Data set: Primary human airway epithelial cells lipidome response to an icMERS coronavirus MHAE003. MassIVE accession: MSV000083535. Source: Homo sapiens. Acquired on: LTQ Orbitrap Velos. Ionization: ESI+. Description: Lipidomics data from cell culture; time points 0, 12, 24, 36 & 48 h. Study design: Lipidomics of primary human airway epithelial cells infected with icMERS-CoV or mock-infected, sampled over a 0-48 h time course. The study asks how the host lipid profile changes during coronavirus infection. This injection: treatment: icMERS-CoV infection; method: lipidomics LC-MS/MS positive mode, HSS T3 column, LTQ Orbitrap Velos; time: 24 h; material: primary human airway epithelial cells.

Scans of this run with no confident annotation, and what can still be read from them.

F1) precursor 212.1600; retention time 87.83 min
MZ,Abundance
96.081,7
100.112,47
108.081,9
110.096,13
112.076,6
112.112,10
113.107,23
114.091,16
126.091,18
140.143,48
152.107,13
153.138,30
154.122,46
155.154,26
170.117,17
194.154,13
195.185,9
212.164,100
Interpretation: No confident match or formula.

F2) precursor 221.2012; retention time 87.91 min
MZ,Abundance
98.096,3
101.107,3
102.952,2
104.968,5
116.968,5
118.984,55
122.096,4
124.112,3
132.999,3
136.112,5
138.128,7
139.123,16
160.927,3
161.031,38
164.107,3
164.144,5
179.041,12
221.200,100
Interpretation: Tentative composition C14H25N2+. Another ion of the same compound would help confirm this.

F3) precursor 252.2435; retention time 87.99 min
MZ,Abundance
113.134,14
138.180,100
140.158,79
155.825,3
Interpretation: The ion is C15H30N3+. This scan alone may not settle the call. Much of the strong signal is not assigned to this ion.

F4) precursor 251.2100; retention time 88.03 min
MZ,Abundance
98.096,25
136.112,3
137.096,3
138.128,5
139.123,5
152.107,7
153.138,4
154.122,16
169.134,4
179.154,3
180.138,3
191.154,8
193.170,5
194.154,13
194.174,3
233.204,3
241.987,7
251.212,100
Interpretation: Formula candidates: C15H27N2O+ 0.66. Top candidate: [M+H]+ of C15H26N2O. Under C15H27N2O+: main product ions: 194.154 C12H20NO+, 193.170 C12H21N2+, 191.154 C12H19N2+, 180.138 C11H18NO+, 179.154 C11H19N2+, 169.134 C9H17N2O+, 154.122 C9H16NO+, 153.138 C9H17N2+, 152.107 C9H14NO+, 139.123 C8H15N2+, 138.128 C9H16N+, 137.096 C9H13O+, 136.112 C9H14N+, 98.096 C6H12N+.

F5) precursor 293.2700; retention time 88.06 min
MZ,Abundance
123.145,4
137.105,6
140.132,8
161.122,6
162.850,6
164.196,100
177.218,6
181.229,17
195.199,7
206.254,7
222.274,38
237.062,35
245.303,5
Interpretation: The ion is C17H33N4+. This scan alone may not settle the call. Much of the strong signal is not assigned to this ion.

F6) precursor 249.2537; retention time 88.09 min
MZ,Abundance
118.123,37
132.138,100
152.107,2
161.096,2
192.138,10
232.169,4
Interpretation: Low-mass fragments fit 132.138 C7H18NO+, 118.123 C6H16NO+.

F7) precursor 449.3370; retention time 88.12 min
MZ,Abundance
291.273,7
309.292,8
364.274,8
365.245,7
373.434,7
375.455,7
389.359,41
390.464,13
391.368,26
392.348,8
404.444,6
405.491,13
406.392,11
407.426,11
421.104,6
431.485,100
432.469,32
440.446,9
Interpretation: Tentative composition C26H45N2O4+. This scan alone may not settle the call.

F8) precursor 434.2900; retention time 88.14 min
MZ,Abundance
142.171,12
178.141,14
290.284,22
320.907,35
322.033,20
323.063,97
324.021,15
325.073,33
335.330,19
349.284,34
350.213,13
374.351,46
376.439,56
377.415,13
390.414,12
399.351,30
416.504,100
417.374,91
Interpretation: Tentative composition C25H40NO5+. Much of the strong signal is not assigned to this ion.

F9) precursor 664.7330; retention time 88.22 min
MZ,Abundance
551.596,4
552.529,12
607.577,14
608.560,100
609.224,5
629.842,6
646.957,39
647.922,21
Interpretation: Likely inorganic or metal-containing ion.

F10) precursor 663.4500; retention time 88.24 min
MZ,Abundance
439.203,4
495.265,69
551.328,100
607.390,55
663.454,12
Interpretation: [M+H]+ of C42H63O4P, probably Tris(2,4-di-tert-butylphenyl)phosphate, CC(C)(C)c1ccc(OP(=O)(Oc2ccc(C(C)(C)C)cc2C(C)(C)C)Oc2ccc(C(C)(C)C)cc2C(C)(C)C)c(C(C)(C)C)c1. Likely class: Organic phosphoric acids and derivatives.
Ranked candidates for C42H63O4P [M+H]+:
Tris(2,4-di-tert-butylphenyl)phosphate, CC(C)(C)c1ccc(OP(=O)(Oc2ccc(C(C)(C)C)cc2C(C)(C)C)Oc2ccc(C(C)(C)C)cc2C(C)(C)C)c(C(C)(C)C)c1 (0.80)
tris(3,5-ditert-butylphenyl) phosphate, CC(C)(C)c1cc(OP(=O)(Oc2cc(C(C)(C)C)cc(C(C)(C)C)c2)Oc2cc(C(C)(C)C)cc(C(C)(C)C)c2)cc(C(C)(C)C)c1 (0.04)
not listed (0.16)
Assigned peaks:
663.454 C42H64O4P+ (precursor)
607.390 C38H56O4P+ (loss of C4H8)
551.328 C34H48O4P+
495.265 C30H40O4P+
439.203 C26H32O4P+

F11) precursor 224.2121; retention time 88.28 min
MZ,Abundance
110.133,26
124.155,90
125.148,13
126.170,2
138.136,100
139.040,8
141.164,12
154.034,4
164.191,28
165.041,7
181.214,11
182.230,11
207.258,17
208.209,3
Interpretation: The ion is C13H26N3+. This scan alone may not settle the call. Much of the strong signal is not assigned to this ion.

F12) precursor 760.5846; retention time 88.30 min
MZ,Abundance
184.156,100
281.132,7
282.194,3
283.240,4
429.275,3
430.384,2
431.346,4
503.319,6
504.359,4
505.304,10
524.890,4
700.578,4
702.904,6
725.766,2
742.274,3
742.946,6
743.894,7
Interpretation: Tentative composition C42H83NO8P+. This scan alone may not settle the call. Much of the strong signal is not assigned to this ion.

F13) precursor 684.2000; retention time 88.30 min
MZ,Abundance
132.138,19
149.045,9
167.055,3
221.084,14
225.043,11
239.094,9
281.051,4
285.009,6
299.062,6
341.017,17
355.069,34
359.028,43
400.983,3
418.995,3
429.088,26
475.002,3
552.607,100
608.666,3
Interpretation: Likely siloxane background ion.

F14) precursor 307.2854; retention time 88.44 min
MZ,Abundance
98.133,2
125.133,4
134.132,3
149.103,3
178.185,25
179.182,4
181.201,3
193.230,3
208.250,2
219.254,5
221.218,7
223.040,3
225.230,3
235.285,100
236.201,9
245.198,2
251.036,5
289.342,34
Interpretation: The ion is C18H35N4+. This scan alone may not settle the call.

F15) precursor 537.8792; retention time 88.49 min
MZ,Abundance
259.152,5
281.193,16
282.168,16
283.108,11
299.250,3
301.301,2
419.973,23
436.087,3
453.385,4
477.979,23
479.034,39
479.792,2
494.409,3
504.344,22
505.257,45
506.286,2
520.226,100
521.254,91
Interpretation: Likely inorganic or metal-containing ion. This scan alone may not settle the call.

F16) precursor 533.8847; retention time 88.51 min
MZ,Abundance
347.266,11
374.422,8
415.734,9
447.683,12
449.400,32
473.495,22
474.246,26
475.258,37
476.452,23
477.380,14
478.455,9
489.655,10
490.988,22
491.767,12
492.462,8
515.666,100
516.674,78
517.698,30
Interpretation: Likely inorganic or metal-containing ion. This scan alone may not settle the call.

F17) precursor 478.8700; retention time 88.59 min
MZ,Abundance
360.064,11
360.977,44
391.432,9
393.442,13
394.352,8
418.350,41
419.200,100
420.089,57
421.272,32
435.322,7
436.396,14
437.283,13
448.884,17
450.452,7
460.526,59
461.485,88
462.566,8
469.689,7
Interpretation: Likely inorganic or metal-containing ion. This scan alone may not settle the call.

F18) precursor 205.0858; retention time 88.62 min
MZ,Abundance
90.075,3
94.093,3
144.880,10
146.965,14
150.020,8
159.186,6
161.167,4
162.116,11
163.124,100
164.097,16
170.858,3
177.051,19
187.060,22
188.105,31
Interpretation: Tentative composition C12H13O3+. This scan alone may not settle the call. Much of the strong signal is not assigned to this ion.

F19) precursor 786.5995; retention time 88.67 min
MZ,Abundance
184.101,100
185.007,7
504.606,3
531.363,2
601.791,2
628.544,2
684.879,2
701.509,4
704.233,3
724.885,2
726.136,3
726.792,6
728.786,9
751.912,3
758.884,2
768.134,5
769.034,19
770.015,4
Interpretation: Tentative composition C44H85NO8P+.

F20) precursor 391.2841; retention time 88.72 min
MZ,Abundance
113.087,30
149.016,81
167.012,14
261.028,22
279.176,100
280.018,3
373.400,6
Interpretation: Tentative composition C24H39O4+. This scan alone may not settle the call. Much of the strong signal is not assigned to this ion.

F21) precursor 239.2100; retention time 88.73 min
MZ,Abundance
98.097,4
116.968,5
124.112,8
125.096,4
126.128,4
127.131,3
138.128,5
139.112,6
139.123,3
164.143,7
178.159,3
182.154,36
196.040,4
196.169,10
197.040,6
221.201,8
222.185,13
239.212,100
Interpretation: Ion C14H27N2O+, likely [M+H]+ of C14H26N2O; structure open.
Assigned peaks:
239.212 C14H27N2O+ (precursor)
222.185 C14H24NO+ (loss of NH3)
221.201 C14H25N2+ (loss of H2O)
196.169 C12H22NO+ (loss of C2H5N)
182.154 C11H20NO+ (loss of C3H7N)
178.159 C12H20N+ (loss of C2H7NO)
164.143 C11H18N+ (loss of C3H9NO)
139.123 C8H15N2+
139.112 C9H15O+
138.128 C9H16N+
126.128 C8H16N+
125.096 C8H13O+
124.112 C8H14N+
98.097 C6H12N+

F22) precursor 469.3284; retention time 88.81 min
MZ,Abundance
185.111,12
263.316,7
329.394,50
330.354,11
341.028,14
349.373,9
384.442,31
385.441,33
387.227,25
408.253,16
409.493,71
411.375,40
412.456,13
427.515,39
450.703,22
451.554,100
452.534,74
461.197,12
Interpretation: Tentative composition C28H46NaO4+. This scan alone may not settle the call.

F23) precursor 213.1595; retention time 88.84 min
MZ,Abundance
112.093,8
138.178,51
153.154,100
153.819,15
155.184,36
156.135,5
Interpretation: Tentative composition C11H21N2O2+. This scan alone may not settle the call. Much of the strong signal is not assigned to this ion.

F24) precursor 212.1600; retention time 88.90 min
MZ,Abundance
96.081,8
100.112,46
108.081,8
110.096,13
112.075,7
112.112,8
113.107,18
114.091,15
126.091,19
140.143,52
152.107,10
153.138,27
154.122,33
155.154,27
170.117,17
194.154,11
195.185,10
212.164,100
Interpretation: No confident match or formula.

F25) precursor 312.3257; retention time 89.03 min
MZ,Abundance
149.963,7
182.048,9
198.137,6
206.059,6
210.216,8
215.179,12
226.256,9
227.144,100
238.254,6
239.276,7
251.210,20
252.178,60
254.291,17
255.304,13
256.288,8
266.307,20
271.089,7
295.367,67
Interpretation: Tentative composition C20H42NO+. Much of the strong signal is not assigned to this ion.
